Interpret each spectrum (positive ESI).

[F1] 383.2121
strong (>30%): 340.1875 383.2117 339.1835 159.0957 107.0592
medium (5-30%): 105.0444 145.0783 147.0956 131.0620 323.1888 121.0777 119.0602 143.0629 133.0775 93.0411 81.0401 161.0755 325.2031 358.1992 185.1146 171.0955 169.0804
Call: Small ions: 119.0602 C7H7N2+, 105.0444 C6H5N2+. Formula: undetermined. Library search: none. RT 4.8 min.

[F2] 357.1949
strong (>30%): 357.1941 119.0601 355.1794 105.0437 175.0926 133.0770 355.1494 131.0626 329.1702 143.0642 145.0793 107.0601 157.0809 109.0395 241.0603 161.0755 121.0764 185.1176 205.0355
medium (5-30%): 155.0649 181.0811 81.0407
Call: Small ions: 121.0764 C7H9N2+, 119.0601 C7H7N2+, 109.0395 C5H5N2O+, 107.0601 C6H7N2+. Formula: undetermined. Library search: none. RT 4.9 min.

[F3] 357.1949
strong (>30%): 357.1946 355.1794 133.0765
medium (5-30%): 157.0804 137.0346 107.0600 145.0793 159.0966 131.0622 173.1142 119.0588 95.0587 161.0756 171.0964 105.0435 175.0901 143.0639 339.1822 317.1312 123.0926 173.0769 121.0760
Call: Small ions: 121.0760 C7H9N2+, 107.0600 C6H7N2+. Formula: undetermined. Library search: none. RT 4.9 min.

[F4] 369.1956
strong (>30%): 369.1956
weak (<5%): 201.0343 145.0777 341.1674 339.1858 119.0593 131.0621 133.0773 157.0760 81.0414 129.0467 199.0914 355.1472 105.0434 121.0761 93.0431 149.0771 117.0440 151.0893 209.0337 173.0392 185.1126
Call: Small ions: 157.0760 C10H9N2+, 121.0761 C7H9N2+. Formula: undetermined. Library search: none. RT 4.9 min.

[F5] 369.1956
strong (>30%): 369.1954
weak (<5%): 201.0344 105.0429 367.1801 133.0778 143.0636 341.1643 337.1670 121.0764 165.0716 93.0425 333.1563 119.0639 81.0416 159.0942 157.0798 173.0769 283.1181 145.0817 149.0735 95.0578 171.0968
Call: Mass differences fit C2H4 to 341.1643. Small ions: 121.0764 C7H9N2+. Formula: undetermined. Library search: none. RT 4.9 min.

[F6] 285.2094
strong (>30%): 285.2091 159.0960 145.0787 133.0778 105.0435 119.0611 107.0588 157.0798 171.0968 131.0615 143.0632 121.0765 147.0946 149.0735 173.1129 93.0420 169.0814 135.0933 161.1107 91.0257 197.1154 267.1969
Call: Small ions: 121.0765 C7H9N2+. Formula: undetermined. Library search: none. RT 5.0 min.

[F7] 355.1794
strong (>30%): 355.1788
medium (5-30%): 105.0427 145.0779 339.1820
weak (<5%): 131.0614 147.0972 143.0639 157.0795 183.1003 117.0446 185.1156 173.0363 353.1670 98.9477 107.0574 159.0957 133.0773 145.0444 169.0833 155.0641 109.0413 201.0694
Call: Small ions: 117.0446 C7H5N2+. Formula: undetermined. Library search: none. RT 5.0 min.

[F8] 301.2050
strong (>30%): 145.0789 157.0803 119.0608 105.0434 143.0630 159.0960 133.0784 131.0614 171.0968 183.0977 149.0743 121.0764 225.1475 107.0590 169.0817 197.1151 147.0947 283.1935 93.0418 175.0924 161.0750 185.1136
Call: Mass differences fit H2O to 283.1935. Formula: undetermined. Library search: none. RT 5.0 min.

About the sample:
Species: Sarcophyton glaucum
Acquired on: maXis
Study design: Extracts of soft corals collected around an island in Indonesia were profiled by LC-MS/MS for molecular networking of diterpenoids such as cembranes. Samples are individual coral colonies plus reference samples, with no experimental intervention.
Run details: setting: marine, 5-30 m depth; material: soft coral, dried; extract: dichloromethane-methanol (1:1); method: C18 reverse phase, ESI positive, maXis
Data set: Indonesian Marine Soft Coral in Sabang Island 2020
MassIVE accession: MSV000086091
